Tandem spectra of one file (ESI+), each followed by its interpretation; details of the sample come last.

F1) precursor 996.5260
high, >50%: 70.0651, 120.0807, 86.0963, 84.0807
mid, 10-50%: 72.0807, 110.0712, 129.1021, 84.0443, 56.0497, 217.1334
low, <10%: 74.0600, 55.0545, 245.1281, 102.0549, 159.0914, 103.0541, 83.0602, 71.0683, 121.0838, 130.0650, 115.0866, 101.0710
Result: By mass alone: 159.0914 C10H11N2+, 110.0712 C5H8N3+, 103.0541 C8H7+, 102.0549 C4H8NO2+, 86.0963 C5H12N+, 84.0807 C5H10N+, 84.0443 C4H6NO+, 83.0602 C4H7N2+, 74.0600 C3H8NO+, 72.0807 C4H10N+, 70.0651 C4H8N+, 56.0497 C3H6N+, 55.0545 C4H7+. Possible markers: 110.0712 (histidine immonium), 86.0963 (leucine or isoleucine immonium), 84.0807 (lysine or pipecolate immonium). Retention 5.0 min.

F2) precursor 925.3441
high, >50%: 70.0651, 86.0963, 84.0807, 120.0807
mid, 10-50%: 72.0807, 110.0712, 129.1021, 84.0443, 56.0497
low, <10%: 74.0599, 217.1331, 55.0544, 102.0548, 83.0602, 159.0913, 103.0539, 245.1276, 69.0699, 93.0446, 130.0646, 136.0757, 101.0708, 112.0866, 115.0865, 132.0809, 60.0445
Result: By mass alone: 159.0913 C10H11N2+, 130.0646 C9H8N+, 110.0712 C5H8N3+, 103.0539 C8H7+, 102.0548 C4H8NO2+, 93.0446 C5H5N2+, 86.0963 C5H12N+, 84.0807 C5H10N+, 84.0443 C4H6NO+, 83.0602 C4H7N2+, 74.0599 C3H8NO+, 72.0807 C4H10N+, 70.0651 C4H8N+, 69.0699 C5H9+, 56.0497 C3H6N+, 55.0544 C4H7+. Possible markers: 110.0712 (histidine immonium), 86.0963 (leucine or isoleucine immonium), 84.0807 (lysine or pipecolate immonium). Retention 5.0 min.

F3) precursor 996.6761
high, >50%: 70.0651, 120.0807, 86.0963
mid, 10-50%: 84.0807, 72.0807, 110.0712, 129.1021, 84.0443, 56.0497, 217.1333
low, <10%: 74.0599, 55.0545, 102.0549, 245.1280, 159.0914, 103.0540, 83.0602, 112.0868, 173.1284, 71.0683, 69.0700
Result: By mass alone: 159.0914 C10H11N2+, 112.0868 C5H10N3+, 110.0712 C5H8N3+, 103.0540 C8H7+, 102.0549 C4H8NO2+, 86.0963 C5H12N+, 84.0807 C5H10N+, 84.0443 C4H6NO+, 83.0602 C4H7N2+, 74.0599 C3H8NO+, 72.0807 C4H10N+, 70.0651 C4H8N+, 56.0497 C3H6N+, 55.0545 C4H7+. Possible markers: 110.0712 (histidine immonium), 86.0963 (leucine or isoleucine immonium), 84.0807 (lysine or pipecolate immonium). Retention 5.0 min.

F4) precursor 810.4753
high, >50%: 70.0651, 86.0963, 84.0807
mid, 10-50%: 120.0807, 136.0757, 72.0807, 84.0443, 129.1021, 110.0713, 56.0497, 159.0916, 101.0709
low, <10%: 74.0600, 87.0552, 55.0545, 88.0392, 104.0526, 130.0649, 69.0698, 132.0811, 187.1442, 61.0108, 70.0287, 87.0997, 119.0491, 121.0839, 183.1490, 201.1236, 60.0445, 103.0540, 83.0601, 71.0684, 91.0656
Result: By mass alone: 159.0916 C10H11N2+, 132.0811 C9H10N+, 130.0649 C9H8N+, 110.0713 C5H8N3+, 101.0709 C4H9N2O+, 88.0392 C3H6NO2+, 87.0552 C3H7N2O+, 86.0963 C5H12N+, 84.0807 C5H10N+, 84.0443 C4H6NO+, 74.0600 C3H8NO+, 72.0807 C4H10N+, 70.0651 C4H8N+, 70.0287 C3H4NO+, 69.0698 C5H9+, 56.0497 C3H6N+, 55.0545 C4H7+. Possible markers: 159.0916 (tryptophan immonium), 110.0713 (histidine immonium), 86.0963 (leucine or isoleucine immonium). Retention 5.0 min.

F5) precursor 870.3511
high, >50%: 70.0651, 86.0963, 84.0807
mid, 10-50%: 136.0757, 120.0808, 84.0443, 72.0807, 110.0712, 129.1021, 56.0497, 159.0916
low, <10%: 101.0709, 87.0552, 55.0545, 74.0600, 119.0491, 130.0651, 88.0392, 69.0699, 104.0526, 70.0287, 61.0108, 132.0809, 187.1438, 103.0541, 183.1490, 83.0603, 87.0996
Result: By mass alone: 159.0916 C10H11N2+, 130.0651 C9H8N+, 110.0712 C5H8N3+, 101.0709 C4H9N2O+, 88.0392 C3H6NO2+, 87.0552 C3H7N2O+, 86.0963 C5H12N+, 84.0807 C5H10N+, 84.0443 C4H6NO+, 74.0600 C3H8NO+, 72.0807 C4H10N+, 70.0651 C4H8N+, 70.0287 C3H4NO+, 69.0699 C5H9+, 56.0497 C3H6N+, 55.0545 C4H7+. Possible markers: 110.0712 (histidine immonium), 86.0963 (leucine or isoleucine immonium), 84.0807 (lysine or pipecolate immonium). Retention 5.0 min.

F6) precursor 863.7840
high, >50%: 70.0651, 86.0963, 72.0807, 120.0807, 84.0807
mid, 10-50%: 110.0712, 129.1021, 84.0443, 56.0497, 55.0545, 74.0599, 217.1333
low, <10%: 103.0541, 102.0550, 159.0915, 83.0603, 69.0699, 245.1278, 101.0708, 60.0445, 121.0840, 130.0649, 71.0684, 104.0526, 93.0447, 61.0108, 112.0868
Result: By mass alone: 159.0915 C10H11N2+, 110.0712 C5H8N3+, 103.0541 C8H7+, 102.0550 C4H8NO2+, 86.0963 C5H12N+, 84.0807 C5H10N+, 84.0443 C4H6NO+, 83.0603 C4H7N2+, 74.0599 C3H8NO+, 72.0807 C4H10N+, 70.0651 C4H8N+, 69.0699 C5H9+, 56.0497 C3H6N+, 55.0545 C4H7+. Possible markers: 110.0712 (histidine immonium), 86.0963 (leucine or isoleucine immonium), 84.0807 (lysine or pipecolate immonium). Retention 5.0 min.

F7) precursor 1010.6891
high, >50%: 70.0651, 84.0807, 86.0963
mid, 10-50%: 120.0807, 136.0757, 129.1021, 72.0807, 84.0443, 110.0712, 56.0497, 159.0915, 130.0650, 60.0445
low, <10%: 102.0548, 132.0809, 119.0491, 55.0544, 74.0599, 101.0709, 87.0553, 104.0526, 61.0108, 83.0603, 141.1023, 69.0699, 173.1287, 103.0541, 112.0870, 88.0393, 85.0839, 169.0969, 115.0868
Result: By mass alone: 173.1287 C8H17N2O2+, 159.0915 C10H11N2+, 141.1023 C7H13N2O+, 132.0809 C9H10N+, 130.0650 C9H8N+, 112.0870 C5H10N3+, 110.0712 C5H8N3+, 103.0541 C8H7+, 102.0548 C4H8NO2+, 101.0709 C4H9N2O+, 87.0553 C3H7N2O+, 86.0963 C5H12N+, 84.0807 C5H10N+, 84.0443 C4H6NO+, 83.0603 C4H7N2+, 74.0599 C3H8NO+, 72.0807 C4H10N+, 70.0651 C4H8N+, 69.0699 C5H9+, 60.0445 C2H6NO+, 56.0497 C3H6N+, 55.0544 C4H7+. Possible markers: 159.0915 (tryptophan immonium), 110.0712 (histidine immonium), 86.0963 (leucine or isoleucine immonium). Retention 5.0 min.

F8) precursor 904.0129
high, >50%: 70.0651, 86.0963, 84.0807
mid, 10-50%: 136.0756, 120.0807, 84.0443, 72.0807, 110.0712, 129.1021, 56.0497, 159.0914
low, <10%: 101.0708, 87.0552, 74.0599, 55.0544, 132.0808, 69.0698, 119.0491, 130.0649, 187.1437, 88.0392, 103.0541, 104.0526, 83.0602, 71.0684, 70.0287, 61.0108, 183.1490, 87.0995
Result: By mass alone: 159.0914 C10H11N2+, 132.0808 C9H10N+, 130.0649 C9H8N+, 110.0712 C5H8N3+, 101.0708 C4H9N2O+, 88.0392 C3H6NO2+, 87.0552 C3H7N2O+, 86.0963 C5H12N+, 84.0807 C5H10N+, 84.0443 C4H6NO+, 74.0599 C3H8NO+, 72.0807 C4H10N+, 70.0651 C4H8N+, 69.0698 C5H9+, 56.0497 C3H6N+, 55.0544 C4H7+. Possible markers: 110.0712 (histidine immonium), 86.0963 (leucine or isoleucine immonium), 84.0807 (lysine or pipecolate immonium). Retention 5.0 min.

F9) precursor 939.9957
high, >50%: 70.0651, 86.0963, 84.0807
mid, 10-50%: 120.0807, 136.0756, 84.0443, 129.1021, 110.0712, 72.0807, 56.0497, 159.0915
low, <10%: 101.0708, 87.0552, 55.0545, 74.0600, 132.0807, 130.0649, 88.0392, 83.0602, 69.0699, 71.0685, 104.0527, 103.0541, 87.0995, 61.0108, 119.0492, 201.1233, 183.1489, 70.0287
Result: By mass alone: 159.0915 C10H11N2+, 132.0807 C9H10N+, 130.0649 C9H8N+, 110.0712 C5H8N3+, 101.0708 C4H9N2O+, 88.0392 C3H6NO2+, 87.0552 C3H7N2O+, 86.0963 C5H12N+, 84.0807 C5H10N+, 84.0443 C4H6NO+, 83.0602 C4H7N2+, 74.0600 C3H8NO+, 72.0807 C4H10N+, 70.0651 C4H8N+, 69.0699 C5H9+, 56.0497 C3H6N+, 55.0545 C4H7+. Possible markers: 110.0712 (histidine immonium), 86.0963 (leucine or isoleucine immonium), 84.0807 (lysine or pipecolate immonium). Retention 5.0 min.

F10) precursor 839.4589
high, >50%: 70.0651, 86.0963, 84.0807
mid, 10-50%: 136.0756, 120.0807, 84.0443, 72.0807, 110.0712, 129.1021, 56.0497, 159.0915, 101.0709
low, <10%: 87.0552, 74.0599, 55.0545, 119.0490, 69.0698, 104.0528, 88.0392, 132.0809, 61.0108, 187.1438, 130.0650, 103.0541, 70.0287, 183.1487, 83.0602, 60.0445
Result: By mass alone: 159.0915 C10H11N2+, 132.0809 C9H10N+, 130.0650 C9H8N+, 110.0712 C5H8N3+, 103.0541 C8H7+, 101.0709 C4H9N2O+, 88.0392 C3H6NO2+, 87.0552 C3H7N2O+, 86.0963 C5H12N+, 84.0807 C5H10N+, 84.0443 C4H6NO+, 74.0599 C3H8NO+, 72.0807 C4H10N+, 70.0651 C4H8N+, 69.0698 C5H9+, 56.0497 C3H6N+, 55.0545 C4H7+. Possible markers: 110.0712 (histidine immonium), 86.0963 (leucine or isoleucine immonium), 84.0807 (lysine or pipecolate immonium). Retention 5.0 min.

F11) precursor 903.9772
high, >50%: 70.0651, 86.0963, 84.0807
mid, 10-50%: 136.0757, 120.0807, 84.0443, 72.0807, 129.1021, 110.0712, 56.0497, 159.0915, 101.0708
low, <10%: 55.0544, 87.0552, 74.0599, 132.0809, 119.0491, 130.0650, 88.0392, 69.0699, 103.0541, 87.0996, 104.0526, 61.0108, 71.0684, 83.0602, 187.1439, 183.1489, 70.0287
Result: By mass alone: 159.0915 C10H11N2+, 132.0809 C9H10N+, 130.0650 C9H8N+, 110.0712 C5H8N3+, 103.0541 C8H7+, 101.0708 C4H9N2O+, 88.0392 C3H6NO2+, 87.0552 C3H7N2O+, 86.0963 C5H12N+, 84.0807 C5H10N+, 84.0443 C4H6NO+, 74.0599 C3H8NO+, 72.0807 C4H10N+, 70.0651 C4H8N+, 69.0699 C5H9+, 56.0497 C3H6N+, 55.0544 C4H7+. Possible markers: 110.0712 (histidine immonium), 86.0963 (leucine or isoleucine immonium), 84.0807 (lysine or pipecolate immonium). Retention 5.0 min.

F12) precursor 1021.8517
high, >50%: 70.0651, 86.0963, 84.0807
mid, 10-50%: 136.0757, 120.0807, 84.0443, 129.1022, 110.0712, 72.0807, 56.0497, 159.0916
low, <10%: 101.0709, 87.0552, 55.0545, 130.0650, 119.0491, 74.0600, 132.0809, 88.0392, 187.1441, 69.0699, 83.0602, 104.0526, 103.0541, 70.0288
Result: By mass alone: 159.0916 C10H11N2+, 132.0809 C9H10N+, 130.0650 C9H8N+, 110.0712 C5H8N3+, 101.0709 C4H9N2O+, 88.0392 C3H6NO2+, 87.0552 C3H7N2O+, 86.0963 C5H12N+, 84.0807 C5H10N+, 84.0443 C4H6NO+, 74.0600 C3H8NO+, 72.0807 C4H10N+, 70.0651 C4H8N+, 56.0497 C3H6N+, 55.0545 C4H7+. Possible markers: 110.0712 (histidine immonium), 86.0963 (leucine or isoleucine immonium), 84.0807 (lysine or pipecolate immonium). Retention 5.0 min.

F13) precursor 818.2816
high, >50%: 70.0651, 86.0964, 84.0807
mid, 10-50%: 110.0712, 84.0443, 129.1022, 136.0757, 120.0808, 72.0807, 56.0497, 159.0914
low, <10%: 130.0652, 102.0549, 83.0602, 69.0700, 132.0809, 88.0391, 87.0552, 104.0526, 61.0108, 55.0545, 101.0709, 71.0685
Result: By mass alone: 159.0914 C10H11N2+, 132.0809 C9H10N+, 130.0652 C9H8N+, 110.0712 C5H8N3+, 102.0549 C4H8NO2+, 88.0391 C3H6NO2+, 87.0552 C3H7N2O+, 86.0964 C5H12N+, 84.0807 C5H10N+, 84.0443 C4H6NO+, 83.0602 C4H7N2+, 72.0807 C4H10N+, 70.0651 C4H8N+, 69.0700 C5H9+, 56.0497 C3H6N+. Possible markers: 110.0712 (histidine immonium), 86.0964 (leucine or isoleucine immonium), 84.0807 (lysine or pipecolate immonium). Retention 5.0 min.

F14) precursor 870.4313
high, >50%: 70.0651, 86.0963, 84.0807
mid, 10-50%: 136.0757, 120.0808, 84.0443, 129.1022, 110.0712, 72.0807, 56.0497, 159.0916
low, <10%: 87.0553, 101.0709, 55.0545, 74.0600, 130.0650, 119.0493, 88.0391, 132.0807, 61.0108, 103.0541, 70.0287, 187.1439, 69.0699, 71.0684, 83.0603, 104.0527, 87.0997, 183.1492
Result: By mass alone: 159.0916 C10H11N2+, 132.0807 C9H10N+, 130.0650 C9H8N+, 110.0712 C5H8N3+, 103.0541 C8H7+, 101.0709 C4H9N2O+, 88.0391 C3H6NO2+, 87.0553 C3H7N2O+, 86.0963 C5H12N+, 84.0807 C5H10N+, 84.0443 C4H6NO+, 74.0600 C3H8NO+, 72.0807 C4H10N+, 70.0651 C4H8N+, 70.0287 C3H4NO+, 56.0497 C3H6N+, 55.0545 C4H7+. Possible markers: 110.0712 (histidine immonium), 86.0963 (leucine or isoleucine immonium), 84.0807 (lysine or pipecolate immonium). Retention 5.0 min.

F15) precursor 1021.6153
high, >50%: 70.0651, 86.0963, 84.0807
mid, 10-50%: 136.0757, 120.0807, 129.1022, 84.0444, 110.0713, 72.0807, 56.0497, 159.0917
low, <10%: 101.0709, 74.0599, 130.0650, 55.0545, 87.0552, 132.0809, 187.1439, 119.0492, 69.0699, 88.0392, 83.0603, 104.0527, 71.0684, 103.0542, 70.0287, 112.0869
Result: By mass alone: 159.0917 C10H11N2+, 132.0809 C9H10N+, 130.0650 C9H8N+, 110.0713 C5H8N3+, 101.0709 C4H9N2O+, 88.0392 C3H6NO2+, 87.0552 C3H7N2O+, 86.0963 C5H12N+, 84.0807 C5H10N+, 84.0444 C4H6NO+, 74.0599 C3H8NO+, 72.0807 C4H10N+, 70.0651 C4H8N+, 69.0699 C5H9+, 56.0497 C3H6N+, 55.0545 C4H7+. Possible markers: 110.0713 (histidine immonium), 86.0963 (leucine or isoleucine immonium), 84.0807 (lysine or pipecolate immonium). Retention 5.0 min.

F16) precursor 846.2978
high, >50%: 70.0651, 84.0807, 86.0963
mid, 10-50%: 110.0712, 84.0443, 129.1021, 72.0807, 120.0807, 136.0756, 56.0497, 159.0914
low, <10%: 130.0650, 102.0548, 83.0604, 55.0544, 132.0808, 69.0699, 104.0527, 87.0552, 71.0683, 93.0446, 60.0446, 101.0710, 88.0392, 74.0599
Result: Ion formula probably C44H48NO16+. Another ion of the same compound would help confirm this. Retention 5.0 min.
Annotated peaks: 55.0544: C4H7+ | 56.0497: C3H6N+ | 60.0446: C2H6NO+ | 69.0699: C5H9+ | 70.0651: C4H8N+ | 72.0807: C4H10N+ | 74.0599: C3H8NO+ | 84.0443: C4H6NO+ | 84.0807: C5H10N+ | 86.0963: C5H12N+ | 88.0392: C3H6NO2+ | 102.0548: C4H8NO2+ | 130.0650: C9H8N+ | 132.0808: C9H10N+

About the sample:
Sample origin: Mus musculus
Mass spectrometer: Q Exactive
Preparation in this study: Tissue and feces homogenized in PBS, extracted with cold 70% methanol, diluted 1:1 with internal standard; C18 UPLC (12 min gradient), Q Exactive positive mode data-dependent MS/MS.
Material: liver
Extract: 70% methanol
Genotype: Baat knockout
Title: BAAT knockout mouse metabolome
